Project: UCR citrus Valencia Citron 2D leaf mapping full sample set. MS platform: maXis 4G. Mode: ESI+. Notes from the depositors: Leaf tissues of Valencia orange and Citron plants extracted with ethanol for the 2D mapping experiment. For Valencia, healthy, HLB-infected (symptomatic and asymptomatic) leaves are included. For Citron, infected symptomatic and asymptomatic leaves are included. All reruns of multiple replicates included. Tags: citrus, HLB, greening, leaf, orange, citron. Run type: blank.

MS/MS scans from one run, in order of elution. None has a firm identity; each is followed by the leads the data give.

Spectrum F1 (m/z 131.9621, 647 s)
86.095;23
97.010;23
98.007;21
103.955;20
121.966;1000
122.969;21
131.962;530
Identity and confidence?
Reads as inorganic or metal-containing ion. Confidence 0.80.

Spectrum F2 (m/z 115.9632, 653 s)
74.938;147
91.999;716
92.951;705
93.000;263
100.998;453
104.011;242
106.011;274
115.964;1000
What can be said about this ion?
Reads as inorganic or metal-containing ion. A better scan would help confirm this. Confidence 0.76.

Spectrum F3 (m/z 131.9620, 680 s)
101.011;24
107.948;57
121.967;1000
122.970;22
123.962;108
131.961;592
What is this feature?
Reads as inorganic or metal-containing ion. A better scan would help confirm this. Confidence 0.75.

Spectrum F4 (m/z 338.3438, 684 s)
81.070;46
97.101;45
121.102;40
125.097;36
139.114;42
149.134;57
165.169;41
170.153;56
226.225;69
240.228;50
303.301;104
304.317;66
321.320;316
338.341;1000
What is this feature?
Assigned ions: 303.301 C22H39+, 170.153 C10H20NO+, 97.101 C7H13+, 81.070 C6H9+. Ion formula probably C22H44NO+.

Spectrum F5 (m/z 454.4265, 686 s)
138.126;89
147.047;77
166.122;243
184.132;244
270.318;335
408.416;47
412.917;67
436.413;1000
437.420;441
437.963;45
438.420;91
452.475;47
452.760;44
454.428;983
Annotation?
Tentatively 10-(octadecylamino)-10-oxodecanoic acid, CCCCCCCCCCCCCCCCCCNC(=O)CCCCCCCCC(=O)O or a related isomer (C28H55NO3, [M+H]+). Confidence 0.63.
Ranked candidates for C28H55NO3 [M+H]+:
  63% 10-(octadecylamino)-10-oxodecanoic acid, CCCCCCCCCCCCCCCCCCNC(=O)CCCCCCCCC(=O)O
  37% none of these

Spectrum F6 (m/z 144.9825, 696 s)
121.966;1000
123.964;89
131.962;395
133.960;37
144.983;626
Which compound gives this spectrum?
Reads as inorganic or metal-containing ion. Confidence 0.80.

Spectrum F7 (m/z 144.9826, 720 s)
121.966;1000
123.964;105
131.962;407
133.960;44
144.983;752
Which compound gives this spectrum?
Reads as inorganic or metal-containing ion. Confidence 0.80.

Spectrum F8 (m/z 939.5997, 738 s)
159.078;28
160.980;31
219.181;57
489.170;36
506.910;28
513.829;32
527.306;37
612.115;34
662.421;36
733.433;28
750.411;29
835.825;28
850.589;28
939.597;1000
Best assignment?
Ion formula probably C56H84NaO10+. Another ion of the same compound would help confirm this.

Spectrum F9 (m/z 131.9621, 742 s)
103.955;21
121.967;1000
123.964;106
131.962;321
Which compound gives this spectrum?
Reads as inorganic or metal-containing ion. A better scan would help confirm this. Confidence 0.74.

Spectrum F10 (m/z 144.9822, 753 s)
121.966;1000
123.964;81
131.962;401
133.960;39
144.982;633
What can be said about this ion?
Reads as inorganic or metal-containing ion. Confidence 0.80.

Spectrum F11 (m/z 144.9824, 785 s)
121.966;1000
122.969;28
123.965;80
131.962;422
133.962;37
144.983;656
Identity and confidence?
Reads as inorganic or metal-containing ion. Confidence 0.80.

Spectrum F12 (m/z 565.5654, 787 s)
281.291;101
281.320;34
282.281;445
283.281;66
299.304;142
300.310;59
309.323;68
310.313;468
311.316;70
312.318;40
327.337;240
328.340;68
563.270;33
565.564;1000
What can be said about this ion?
Ion formula C36H73N2O2+; adduct and structure open. A better scan would help confirm this.

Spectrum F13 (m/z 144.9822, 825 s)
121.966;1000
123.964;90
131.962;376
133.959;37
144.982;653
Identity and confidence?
Reads as inorganic or metal-containing ion. Confidence 0.80.

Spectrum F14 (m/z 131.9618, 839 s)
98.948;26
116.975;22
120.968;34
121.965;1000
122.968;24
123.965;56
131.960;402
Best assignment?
Reads as inorganic or metal-containing ion. A better scan would help confirm this. Confidence 0.75.

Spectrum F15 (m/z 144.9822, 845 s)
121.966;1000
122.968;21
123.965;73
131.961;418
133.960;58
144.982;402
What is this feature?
Reads as inorganic or metal-containing ion. Confidence 0.80.

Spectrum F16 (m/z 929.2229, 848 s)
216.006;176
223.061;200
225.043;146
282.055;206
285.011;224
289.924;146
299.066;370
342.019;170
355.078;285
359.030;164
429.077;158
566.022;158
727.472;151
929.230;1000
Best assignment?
Reads as siloxane background ion. A better scan would help confirm this. Confidence 0.93.

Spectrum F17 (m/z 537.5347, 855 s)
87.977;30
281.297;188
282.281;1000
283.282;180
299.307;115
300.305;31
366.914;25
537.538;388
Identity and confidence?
Ion formula C34H69N2O2+; adduct and structure open. A better scan would help confirm this.

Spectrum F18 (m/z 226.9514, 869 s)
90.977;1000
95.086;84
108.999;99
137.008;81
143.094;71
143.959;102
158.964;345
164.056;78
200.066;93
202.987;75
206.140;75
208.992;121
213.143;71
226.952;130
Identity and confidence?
Likely salt cluster ion: C3HO4F3Na3+. A better scan would help confirm this. Confidence 0.95.

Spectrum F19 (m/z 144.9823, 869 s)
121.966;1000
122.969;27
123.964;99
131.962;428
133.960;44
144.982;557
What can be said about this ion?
Reads as inorganic or metal-containing ion. Confidence 0.80.

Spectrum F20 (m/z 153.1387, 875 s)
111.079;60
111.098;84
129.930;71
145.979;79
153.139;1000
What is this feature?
Ion formula probably C9H17N2+. A better scan would help confirm this.

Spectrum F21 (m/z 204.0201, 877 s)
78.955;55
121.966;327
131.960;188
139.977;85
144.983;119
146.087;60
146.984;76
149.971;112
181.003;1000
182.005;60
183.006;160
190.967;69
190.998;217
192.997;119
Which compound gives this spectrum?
Likely iron adduct ion: FeC5H12N2O3+. Confidence 0.84.

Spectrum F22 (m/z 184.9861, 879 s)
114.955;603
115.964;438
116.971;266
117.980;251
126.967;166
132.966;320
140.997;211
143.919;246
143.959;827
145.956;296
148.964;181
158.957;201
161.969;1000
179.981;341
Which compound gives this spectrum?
Reads as inorganic or metal-containing ion. Confidence 0.80.

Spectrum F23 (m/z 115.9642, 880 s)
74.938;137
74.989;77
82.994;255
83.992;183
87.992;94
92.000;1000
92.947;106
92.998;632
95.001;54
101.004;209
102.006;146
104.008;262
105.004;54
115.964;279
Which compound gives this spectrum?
Reads as inorganic or metal-containing ion. A better scan would help confirm this. Confidence 0.78.

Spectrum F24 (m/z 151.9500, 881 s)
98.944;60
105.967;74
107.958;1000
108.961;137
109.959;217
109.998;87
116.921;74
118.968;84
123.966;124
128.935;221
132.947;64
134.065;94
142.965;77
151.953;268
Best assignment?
Reads as inorganic or metal-containing ion. Confidence 0.80.

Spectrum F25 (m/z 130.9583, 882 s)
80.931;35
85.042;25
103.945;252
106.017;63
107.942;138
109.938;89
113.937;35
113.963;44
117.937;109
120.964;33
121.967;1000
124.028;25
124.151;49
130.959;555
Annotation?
Reads as inorganic or metal-containing ion. Confidence 0.80.

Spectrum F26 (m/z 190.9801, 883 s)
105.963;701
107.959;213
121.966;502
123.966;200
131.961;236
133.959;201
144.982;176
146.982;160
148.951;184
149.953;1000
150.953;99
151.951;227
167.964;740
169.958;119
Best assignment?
Reads as inorganic or metal-containing ion. Confidence 0.80.

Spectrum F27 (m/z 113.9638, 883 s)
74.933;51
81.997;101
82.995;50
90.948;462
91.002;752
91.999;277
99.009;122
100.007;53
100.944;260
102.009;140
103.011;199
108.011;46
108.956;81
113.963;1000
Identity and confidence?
Likely iron adduct ion: FeC2H4NO+. A better scan would help confirm this. Confidence 0.94.

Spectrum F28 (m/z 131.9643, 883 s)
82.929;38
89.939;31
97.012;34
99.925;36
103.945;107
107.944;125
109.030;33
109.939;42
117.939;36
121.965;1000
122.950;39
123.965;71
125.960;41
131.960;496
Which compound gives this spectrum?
Reads as inorganic or metal-containing ion. A better scan would help confirm this. Confidence 0.69.

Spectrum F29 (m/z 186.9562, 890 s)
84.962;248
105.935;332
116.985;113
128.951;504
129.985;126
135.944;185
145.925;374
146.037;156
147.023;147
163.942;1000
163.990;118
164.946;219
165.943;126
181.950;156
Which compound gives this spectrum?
Reads as inorganic or metal-containing ion. Confidence 0.80.
